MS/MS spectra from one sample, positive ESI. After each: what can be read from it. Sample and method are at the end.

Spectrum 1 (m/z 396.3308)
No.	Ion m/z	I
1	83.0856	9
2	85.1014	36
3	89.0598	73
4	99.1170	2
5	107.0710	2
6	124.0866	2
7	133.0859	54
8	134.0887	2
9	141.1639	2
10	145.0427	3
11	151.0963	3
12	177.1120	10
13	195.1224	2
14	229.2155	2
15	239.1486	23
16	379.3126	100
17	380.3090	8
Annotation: C20H46NO6+; most likely C20H42O6 as [M+NH4]+. No structure assigned. Class: Organooxygen compounds. Confidence 0.98. Observed at 608 s.
Assigned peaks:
- 83.0856 = C6H11+
- 85.1014 = C6H13+
- 89.0598 = C4H9O2+
- 133.0859 = C6H13O3+
- 177.1120 = C8H17O4+
- 239.1486 = C10H23O6+
Candidates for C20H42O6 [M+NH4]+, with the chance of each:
- 0.45 2-[2-[2-[2-(2-decoxyethoxy)ethoxy]ethoxy]ethoxy]ethanol, CCCCCCCCCCOCCOCCOCCOCCOCCO
- 0.07 CCCCCCC(C)CCOCCOCCOCCOCCOCCO
- 0.06 CCC(C)CCCCCCOCCOCCOCCOCCOCCO
- 0.05 CC(C)CCCC(C)CCOCCOCCOCCOCCOCCO
- 0.03 CC(C)CCCCCCCOCCOCCOCCOCCOCCO
- 0.34 something else

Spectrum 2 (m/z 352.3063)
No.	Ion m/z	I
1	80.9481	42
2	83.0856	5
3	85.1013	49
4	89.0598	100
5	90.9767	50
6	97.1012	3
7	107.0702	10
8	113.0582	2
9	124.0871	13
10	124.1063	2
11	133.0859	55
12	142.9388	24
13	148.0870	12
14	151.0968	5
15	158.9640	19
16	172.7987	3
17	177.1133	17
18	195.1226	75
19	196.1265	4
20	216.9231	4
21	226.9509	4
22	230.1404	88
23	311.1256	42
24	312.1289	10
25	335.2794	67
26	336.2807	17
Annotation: C18H42NO5+; most likely C18H38O5 as [M+NH4]+. No structure assigned. Class: Organooxygen compounds. Confidence 0.73. Observed at 608 s.
Assigned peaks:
- 83.0856 = C6H11+
- 85.1013 = C6H13+
- 107.0702 = C4H11O3+
- 151.0968 = C6H15O4+
- 195.1226 = C8H19O5+
- 335.2794 = C18H39O5+ (loss of NH3)
Candidates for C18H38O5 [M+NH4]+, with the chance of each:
- 0.12 2-[2-[2-(2-decoxyethoxy)ethoxy]ethoxy]ethanol, CCCCCCCCCCOCCOCCOCCOCCO
- 0.08 2-[2-[2-[2-(8-methylnonoxy)ethoxy]ethoxy]ethoxy]ethanol, CC(C)CCCCCCCOCCOCCOCCOCCO
- 0.06 2-[2-[2-[2-(5-methylnonoxy)ethoxy]ethoxy]ethoxy]ethanol, CCCCC(C)CCCCOCCOCCOCCOCCO
- 0.74 something else

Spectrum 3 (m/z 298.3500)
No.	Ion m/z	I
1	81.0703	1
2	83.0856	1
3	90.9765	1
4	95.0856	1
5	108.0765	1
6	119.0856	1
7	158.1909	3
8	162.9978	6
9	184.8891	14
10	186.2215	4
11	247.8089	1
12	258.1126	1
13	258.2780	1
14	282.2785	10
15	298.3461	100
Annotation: Unknown. Observed at 609 s.

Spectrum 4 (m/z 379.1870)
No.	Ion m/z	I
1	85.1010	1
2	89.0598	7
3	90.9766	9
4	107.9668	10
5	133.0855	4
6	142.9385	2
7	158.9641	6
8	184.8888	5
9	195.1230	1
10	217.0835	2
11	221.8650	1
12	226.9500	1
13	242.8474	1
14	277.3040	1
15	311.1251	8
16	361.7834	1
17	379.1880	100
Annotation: Mass differences fit C5H8 to 311.1251. Observed at 609 s.

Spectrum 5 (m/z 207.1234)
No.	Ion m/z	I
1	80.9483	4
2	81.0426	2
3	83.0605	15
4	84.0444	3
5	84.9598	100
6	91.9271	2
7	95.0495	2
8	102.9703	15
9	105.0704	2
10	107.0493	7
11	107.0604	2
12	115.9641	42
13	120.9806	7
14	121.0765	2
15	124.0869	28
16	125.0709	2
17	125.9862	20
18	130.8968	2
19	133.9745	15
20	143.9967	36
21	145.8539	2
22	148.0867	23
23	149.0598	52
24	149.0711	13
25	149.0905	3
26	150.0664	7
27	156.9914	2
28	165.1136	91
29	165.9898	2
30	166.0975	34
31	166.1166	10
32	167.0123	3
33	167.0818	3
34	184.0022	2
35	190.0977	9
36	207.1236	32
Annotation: Ion formula C10H15N4O+; adduct and structure open. Observed at 610 s.

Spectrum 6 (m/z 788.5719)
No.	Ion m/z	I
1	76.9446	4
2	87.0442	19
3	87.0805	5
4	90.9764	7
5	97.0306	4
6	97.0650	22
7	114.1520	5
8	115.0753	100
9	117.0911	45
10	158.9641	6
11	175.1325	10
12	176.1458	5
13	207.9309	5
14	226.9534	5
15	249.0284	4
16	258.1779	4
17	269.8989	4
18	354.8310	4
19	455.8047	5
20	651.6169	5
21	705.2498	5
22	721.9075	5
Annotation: Ion formula probably C39H82NO14+. Confidence 0.65. Observed at 612 s.
Assigned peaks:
- 87.0442 = C4H7O2+
- 87.0805 = C5H11O+
- 97.0650 = C6H9O+
- 115.0753 = C6H11O2+
- 117.0911 = C6H13O2+
- 175.1325 = C9H19O3+
Candidates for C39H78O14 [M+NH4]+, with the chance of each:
- 0.16 CC(O)COC(C)COC(C)COC(C)COC(C)COC(C)COC(C)COC(C)COC(C)COC(C)COC(C)COC(C)COCC1CO1 (in silico)
- 0.84 something else

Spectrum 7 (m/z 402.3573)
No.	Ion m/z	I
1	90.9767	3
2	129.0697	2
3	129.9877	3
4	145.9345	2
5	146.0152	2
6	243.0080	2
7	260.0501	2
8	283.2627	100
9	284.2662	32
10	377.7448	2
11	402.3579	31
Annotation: Ion formula probably C23H48NO4+. Confidence 0.60. Observed at 612 s.
Assigned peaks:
- 283.2627 = C18H35O2+
- 402.3579 = precursor
Candidates, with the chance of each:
- 0.37 2-hexadecanoyloxyethyl-bis(2-hydroxyethyl)-methylazanium, CCCCCCCCCCCCCCCC(=O)OCC[N+](C)(CCO)CCO as [M]+
- 0.04 2-(2-prop-2-enoxyethoxy)ethyl hexadecanoate, C=CCOCCOCCOC(=O)CCCCCCCCCCCCCCC as [M+NH4]+
- 0.59 something else

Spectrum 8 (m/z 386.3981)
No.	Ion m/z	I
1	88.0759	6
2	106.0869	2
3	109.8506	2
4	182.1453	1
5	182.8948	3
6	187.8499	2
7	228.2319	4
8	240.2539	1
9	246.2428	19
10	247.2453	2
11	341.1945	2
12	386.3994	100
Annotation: Ion formula C24H52NO2+; adduct and structure open. Confidence 0.99. Observed at 613 s.
Assigned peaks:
- 88.0759 = C4H10NO+
- 106.0869 = C4H12NO2+
- 228.2319 = C14H30NO+
- 246.2428 = C14H32NO2+
- 386.3994 = precursor
Candidates, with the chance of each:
- 0.26 didecyl-bis(2-hydroxyethyl)azanium, CCCCCCCCCC[N+](CCO)(CCO)CCCCCCCCCC as [M]+
- 0.07 Bis-(2-decyloxy-ethyl)-amine, CCCCCCCCCCOCCNCCOCCCCCCCCCC as [M+H]+
- 0.67 something else

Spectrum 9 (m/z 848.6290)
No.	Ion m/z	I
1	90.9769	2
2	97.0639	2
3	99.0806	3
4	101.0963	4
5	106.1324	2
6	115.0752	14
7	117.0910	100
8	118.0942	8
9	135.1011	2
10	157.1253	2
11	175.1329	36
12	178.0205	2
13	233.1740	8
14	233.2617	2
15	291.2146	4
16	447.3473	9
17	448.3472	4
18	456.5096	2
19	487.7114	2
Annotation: [M+NH4]+ of C42H86O15, probably CC(O)COC(C)COC(C)COC(C)COC(C)COC(C)COC(C)COC(C)COC(C)COC(C)COC(C)COC(C)COC(C)COC(C)CO. Class: Organooxygen compounds. Confidence 0.77. Observed at 614 s.
Assigned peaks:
- 101.0963 = C6H13O+
- 115.0752 = C6H11O2+
- 117.0910 = C6H13O2+
- 175.1329 = C9H19O3+
- 233.1740 = C12H25O4+
- 447.3473 = C28H47O4+
Candidates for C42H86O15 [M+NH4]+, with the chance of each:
- 0.77 CC(O)COC(C)COC(C)COC(C)COC(C)COC(C)COC(C)COC(C)COC(C)COC(C)COC(C)COC(C)COC(C)COC(C)CO
- 0.23 something else

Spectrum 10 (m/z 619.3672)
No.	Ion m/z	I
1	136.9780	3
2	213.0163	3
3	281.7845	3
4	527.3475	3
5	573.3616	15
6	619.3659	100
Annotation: Ion formula probably C30H52N4NaO8+. Confidence 0.61. Observed at 615 s.
Assigned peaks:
- 573.3616 = C29H50N4NaO6+ (loss of CH2O2)
- 619.3659 = precursor

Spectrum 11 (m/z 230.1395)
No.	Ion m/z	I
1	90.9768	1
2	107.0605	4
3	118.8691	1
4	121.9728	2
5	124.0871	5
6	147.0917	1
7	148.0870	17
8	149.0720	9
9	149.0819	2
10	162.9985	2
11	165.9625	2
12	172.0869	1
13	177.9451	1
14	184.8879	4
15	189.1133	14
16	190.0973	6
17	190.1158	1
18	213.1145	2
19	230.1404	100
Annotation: Ion formula probably C12H16N5+. Class: Diazines. Confidence 0.81. Observed at 615 s.
Assigned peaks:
- 107.0605 = C6H7N2+
- 124.0871 = C6H10N3+
- 147.0917 = C9H11N2+ (loss of C3H5N3)
- 148.0870 = C8H10N3+ (loss of C4H6N2)
- 149.0819 = C7H9N4+ (loss of C5H7N)
- 172.0869 = C10H10N3+ (loss of C2H6N2)
- 189.1133 = C10H13N4+ (loss of C2H3N)
- 213.1145 = C12H13N4+ (loss of NH3)
- 230.1404 = precursor

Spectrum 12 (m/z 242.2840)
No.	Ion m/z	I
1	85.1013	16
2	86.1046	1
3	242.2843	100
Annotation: Ion formula C16H36N+; adduct and structure open. Class: Organonitrogen compounds. Confidence 1.00. Observed at 617 s.
Assigned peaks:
- 85.1013 = C6H13+
- 242.2843 = precursor

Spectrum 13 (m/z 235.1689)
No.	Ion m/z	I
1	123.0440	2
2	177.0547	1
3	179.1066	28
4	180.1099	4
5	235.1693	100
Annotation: [M+H]+ of C15H22O2, probably 3,5-Ditert-butyl-4-hydroxybenzaldehyde, CC(C)(C)c1cc(C=O)cc(C(C)(C)C)c1O. Confidence 0.82. Observed at 617 s.
Assigned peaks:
- 123.0440 = C7H7O2+
- 179.1066 = C11H15O2+ from *c1cc(C=O)cc(C(C)(C)C)c1O
- 235.1693 = precursor
Candidates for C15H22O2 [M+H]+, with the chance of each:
- 0.82 3,5-Ditert-butyl-4-hydroxybenzaldehyde, CC(C)(C)c1cc(C=O)cc(C(C)(C)C)c1O
- 0.05 3,5-Di-tert-butylsalicylaldehyde, CC(C)(C)c1cc(C=O)c(O)c(C(C)(C)C)c1
- 0.13 something else

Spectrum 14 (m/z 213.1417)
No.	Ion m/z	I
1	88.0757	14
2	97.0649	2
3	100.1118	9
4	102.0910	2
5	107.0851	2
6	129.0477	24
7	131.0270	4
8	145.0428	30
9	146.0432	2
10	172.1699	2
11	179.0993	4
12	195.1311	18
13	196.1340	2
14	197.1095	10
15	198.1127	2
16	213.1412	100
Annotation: Mass differences fit H2O to 195.1311. Observed at 619 s.

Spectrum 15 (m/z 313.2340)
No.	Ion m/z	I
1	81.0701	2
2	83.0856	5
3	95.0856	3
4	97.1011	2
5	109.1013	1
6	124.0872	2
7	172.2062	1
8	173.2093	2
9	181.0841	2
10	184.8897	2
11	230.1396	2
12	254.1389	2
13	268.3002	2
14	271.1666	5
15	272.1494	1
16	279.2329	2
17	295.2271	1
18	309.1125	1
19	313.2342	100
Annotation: Ion formula C16H34NaO4+; adduct and structure open. This ion alone may not settle the call. Observed at 619 s.

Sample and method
Instrument: Q Exactive
Sample metadata: run type: blank; method: positive mode
Dataset: Marine DOM Hawaii K-Bay Survey
